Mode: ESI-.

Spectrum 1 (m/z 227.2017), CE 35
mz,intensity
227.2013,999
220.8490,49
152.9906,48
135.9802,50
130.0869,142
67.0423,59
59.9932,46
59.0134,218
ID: The ion is C14H27O2-. Retention 305 s.

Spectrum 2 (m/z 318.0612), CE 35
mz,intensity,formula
283.3525,22,
282.0840,773,C10H12N5O5- (HCl lost)
151.0450,27,
150.0417,999,C5H4N5O- (*n1cnc2c(=O)[nH]c(N)nc21)
133.0152,171,
108.0198,41,C4H2N3O-
107.0357,30,
94.9245,91,
92.9276,55,
60.0054,21,
ID: Likely Guanosine, Nc1nc2c(ncn2C2OC(CO)C(O)C2O)c(=O)[nH]1 (C10H13N5O5, [M+Cl]-). Confidence 0.87. Retention 301 s.
Chance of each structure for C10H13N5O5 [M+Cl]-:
Guanosine, Nc1nc2c(ncn2C2OC(CO)C(O)C2O)c(=O)[nH]1 0.87
something else 0.13

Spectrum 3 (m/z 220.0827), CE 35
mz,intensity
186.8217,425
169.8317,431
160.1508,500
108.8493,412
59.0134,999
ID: The ion is C8H14NO6-. Much of the strong signal is not assigned to this ion. Retention 300 s.

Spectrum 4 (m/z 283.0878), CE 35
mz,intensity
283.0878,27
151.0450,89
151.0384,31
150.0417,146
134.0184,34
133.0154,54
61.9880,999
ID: The ion is C10H12N5O5-. What was isolated is the M+1 isotope of that ion. Confidence 0.97. The spectrum may be mixed. Retention 303 s.

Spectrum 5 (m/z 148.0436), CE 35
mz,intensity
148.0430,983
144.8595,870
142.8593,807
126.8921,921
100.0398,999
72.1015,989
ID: C5H10NO2S-; most likely C5H11NO2S as [M-H]-. No structure assigned. Much of the strong signal is not assigned to this ion. Retention 306 s.

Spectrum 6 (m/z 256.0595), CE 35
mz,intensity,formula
256.0588,219,C8H15ClNO6- precursor
219.8453,999,
203.0952,106,
142.0509,89,C6H8NO3- (C2H7ClO3 lost)
119.0344,426,C4H7O4- (C4H8ClNO2 lost)
108.9016,621,
101.0239,331,C4H5O3- (C4H10ClNO3 lost)
100.0398,324,C4H6NO2- (C4H9ClO4 lost)
89.0239,203,C3H5O3- (C5H10ClNO3 lost)
59.0135,461,C2H3O2- (C6H12ClNO4 lost)
ID: C8H15ClNO6-; most likely C8H15NO6 as [M+Cl]-. No structure assigned. Confidence 0.97. Retention 302 s.
Chance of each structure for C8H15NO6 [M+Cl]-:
N-acetylglucosamine, CC(=O)NC1C(O)OC(CO)C(O)C1O 0.30
N-Acetyl-D-Mannosamine, CC(=O)NC(C=O)C(O)C(O)C(O)CO 0.09
something else 0.61

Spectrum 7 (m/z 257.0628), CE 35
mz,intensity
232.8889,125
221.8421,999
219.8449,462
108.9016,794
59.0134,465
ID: The ion is C8H15ClNO6-. What was isolated is the M+1 isotope of that ion. Retention 303 s.

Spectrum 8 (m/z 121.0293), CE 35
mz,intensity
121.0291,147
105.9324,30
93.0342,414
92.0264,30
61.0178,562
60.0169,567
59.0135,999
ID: C7H5O2-; most likely C7H6O2 as [M-H]-. No structure assigned. Retention 299 s.

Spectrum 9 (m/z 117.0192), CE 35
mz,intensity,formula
112.0103,150,
99.9254,999,
75.0085,202,C2H3O3- (C2H2O lost)
73.0291,998,C3H5O2- (CO2 lost)
59.0134,387,C2H3O2- (C2H2O2 lost)
ID: The ion is C4H5O4-. Confidence 1.00. The spectrum may be mixed. Retention 307 s.

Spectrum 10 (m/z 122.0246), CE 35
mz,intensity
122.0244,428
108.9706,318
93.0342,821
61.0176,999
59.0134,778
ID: Tentative composition C6H4NO2-. This scan alone may not settle the call. Retention 304 s.

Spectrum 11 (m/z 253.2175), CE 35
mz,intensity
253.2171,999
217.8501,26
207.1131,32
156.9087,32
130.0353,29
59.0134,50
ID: Tentative composition C16H29O2-. Retention 305 s.

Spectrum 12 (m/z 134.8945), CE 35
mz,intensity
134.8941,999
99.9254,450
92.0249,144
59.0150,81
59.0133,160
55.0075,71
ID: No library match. No formula scored well. Retention 298 s.

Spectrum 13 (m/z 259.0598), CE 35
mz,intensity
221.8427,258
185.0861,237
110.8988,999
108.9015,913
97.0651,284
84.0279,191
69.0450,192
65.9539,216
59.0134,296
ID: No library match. No formula scored well. Retention 305 s.

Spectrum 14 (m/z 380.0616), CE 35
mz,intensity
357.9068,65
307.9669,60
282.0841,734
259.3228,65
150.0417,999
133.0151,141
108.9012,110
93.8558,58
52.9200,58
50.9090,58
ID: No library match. No formula scored well. Mass differences fit H3PO4 to 282.0841. Retention 300 s.

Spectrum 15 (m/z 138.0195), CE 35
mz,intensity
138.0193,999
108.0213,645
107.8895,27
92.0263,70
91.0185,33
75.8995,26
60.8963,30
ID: C6H4NO3-; most likely C6H5NO3 as [M-H]-. No structure assigned. Retention 299 s.

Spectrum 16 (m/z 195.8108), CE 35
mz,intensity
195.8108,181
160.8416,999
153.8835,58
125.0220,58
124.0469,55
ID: Likely inorganic or metal-containing ion. Confidence 0.65. Retention 305 s.

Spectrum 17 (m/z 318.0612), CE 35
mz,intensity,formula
282.0841,779,C10H12N5O5- (HCl lost)
221.9791,58,
217.1831,61,
150.0417,999,C5H4N5O- (*n1cnc2c(=O)[nH]c(N)nc21)
133.0150,217,
108.0199,72,C4H2N3O-
100.8663,61,
94.9246,180,
92.9275,142,
91.0109,60,
ID: Likely Guanosine, Nc1nc2c(ncn2C2OC(CO)C(O)C2O)c(=O)[nH]1 (C10H13N5O5, [M+Cl]-). Confidence 0.85. Retention 307 s.
Chance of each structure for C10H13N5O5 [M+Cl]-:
Guanosine, Nc1nc2c(ncn2C2OC(CO)C(O)C2O)c(=O)[nH]1 0.85
something else 0.15

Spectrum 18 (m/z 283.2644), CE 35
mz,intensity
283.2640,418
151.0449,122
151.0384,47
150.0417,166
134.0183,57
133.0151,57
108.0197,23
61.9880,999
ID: The ion is C18H35O2-. Much of the strong signal is not assigned to this ion. The spectrum may be mixed. Retention 301 s.

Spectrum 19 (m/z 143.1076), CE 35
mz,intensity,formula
143.1073,397,C8H15O2- precursor
59.0135,999,C2H3O2- (C6H12 lost)
54.9735,20,
ID: C8H15O2-; most likely C8H16O2 as [M-H]-. No structure assigned. Confidence 0.76. Retention 299 s.
Chance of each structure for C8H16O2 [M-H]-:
Hexyl acetate, CCCCCCOC(C)=O 0.25
something else 0.75

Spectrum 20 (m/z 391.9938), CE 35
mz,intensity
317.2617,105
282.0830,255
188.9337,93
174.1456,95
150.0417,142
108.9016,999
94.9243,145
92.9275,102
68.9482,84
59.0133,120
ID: Likely inorganic or metal-containing ion. This scan alone may not settle the call. Confidence 0.78. Retention 302 s.

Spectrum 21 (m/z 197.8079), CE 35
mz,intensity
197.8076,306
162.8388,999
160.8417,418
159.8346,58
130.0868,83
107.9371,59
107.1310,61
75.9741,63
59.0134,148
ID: Likely inorganic or metal-containing ion. Confidence 0.80. Retention 300 s.

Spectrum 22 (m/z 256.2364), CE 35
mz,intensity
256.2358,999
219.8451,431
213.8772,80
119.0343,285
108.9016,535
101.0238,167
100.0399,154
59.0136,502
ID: The ion is C16H31O2-. What was isolated is the M+1 isotope of that ion. The spectrum may be mixed. Retention 305 s.

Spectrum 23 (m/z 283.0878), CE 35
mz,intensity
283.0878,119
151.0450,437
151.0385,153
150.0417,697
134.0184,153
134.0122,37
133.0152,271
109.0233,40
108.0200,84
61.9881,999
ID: The ion is C10H12N5O5-. What was isolated is the M+1 isotope of that ion. Confidence 0.97. Retention 298 s.

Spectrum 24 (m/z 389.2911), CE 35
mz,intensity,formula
271.2401,21,
109.0920,23,
108.9015,22,
92.9275,37,
77.8862,21,
59.0135,999,C2H3O2-
ID: The ion is C21H41O6-. This scan alone may not settle the call. Confidence 0.94. Retention 302 s.

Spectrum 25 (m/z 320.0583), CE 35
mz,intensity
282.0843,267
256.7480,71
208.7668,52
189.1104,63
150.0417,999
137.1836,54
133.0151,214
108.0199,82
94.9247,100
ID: [M+Cl]- of C10H13N5O5; a weak lead is Guanosine, Nc1nc2c(ncn2C2OC(CO)C(O)C2O)c(=O)[nH]1 or something close to it. What was isolated is the M+2 isotope of that ion. Confidence 0.55. Retention 302 s.

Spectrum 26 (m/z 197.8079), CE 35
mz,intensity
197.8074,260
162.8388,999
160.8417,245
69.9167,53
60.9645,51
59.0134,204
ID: Likely inorganic or metal-containing ion. Confidence 0.80. Retention 305 s.

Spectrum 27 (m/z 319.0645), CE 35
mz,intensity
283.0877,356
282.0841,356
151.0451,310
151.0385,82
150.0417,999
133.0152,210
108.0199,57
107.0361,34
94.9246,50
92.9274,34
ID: Likely Guanosine, Nc1nc2c(ncn2C2OC(CO)C(O)C2O)c(=O)[nH]1 (C10H13N5O5, [M+Cl]-). What was isolated is the M+1 isotope of that ion. Confidence 0.81. Retention 297 s.

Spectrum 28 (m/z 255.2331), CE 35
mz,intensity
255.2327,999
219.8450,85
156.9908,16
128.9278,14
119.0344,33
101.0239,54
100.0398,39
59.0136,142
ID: C16H31O2-; most likely C16H32O2 as [M-H]-. No structure assigned. Retention 304 s.

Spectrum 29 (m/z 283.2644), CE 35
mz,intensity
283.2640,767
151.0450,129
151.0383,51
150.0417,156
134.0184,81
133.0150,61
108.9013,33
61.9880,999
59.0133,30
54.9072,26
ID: The ion is C18H35O2-. Much of the strong signal is not assigned to this ion. The spectrum may be mixed. Retention 306 s.

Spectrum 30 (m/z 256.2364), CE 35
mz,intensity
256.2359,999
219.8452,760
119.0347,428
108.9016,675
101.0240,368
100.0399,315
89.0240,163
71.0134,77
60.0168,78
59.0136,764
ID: The ion is C16H31O2-. What was isolated is the M+1 isotope of that ion. The spectrum may be mixed. Retention 300 s.

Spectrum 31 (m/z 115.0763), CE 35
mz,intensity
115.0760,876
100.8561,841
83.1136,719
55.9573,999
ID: Tentative composition C6H11O2-. This scan alone may not settle the call. Much of the strong signal is not assigned to this ion. Retention 300 s.

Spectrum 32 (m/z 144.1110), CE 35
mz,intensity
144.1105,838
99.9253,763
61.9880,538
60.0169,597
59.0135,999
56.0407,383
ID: The ion is C8H15O2-. What was isolated is the M+1 isotope of that ion. Retention 307 s.

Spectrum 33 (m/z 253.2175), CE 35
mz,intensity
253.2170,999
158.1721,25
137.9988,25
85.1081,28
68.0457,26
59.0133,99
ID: Tentative composition C16H29O2-. Retention 299 s.

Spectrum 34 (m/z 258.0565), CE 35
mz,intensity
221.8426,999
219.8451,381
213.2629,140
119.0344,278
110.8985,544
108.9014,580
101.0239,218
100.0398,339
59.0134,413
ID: The ion is C8H15ClNO6-. What was isolated is the M+2 isotope of that ion. Retention 298 s.

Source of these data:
Sample origin: Vibrio cholerae
Acquired on: Thermo Fusion Orbitrap
Method: hilic neg
Material: bacterial cells
Strain: N16961 background
Sample: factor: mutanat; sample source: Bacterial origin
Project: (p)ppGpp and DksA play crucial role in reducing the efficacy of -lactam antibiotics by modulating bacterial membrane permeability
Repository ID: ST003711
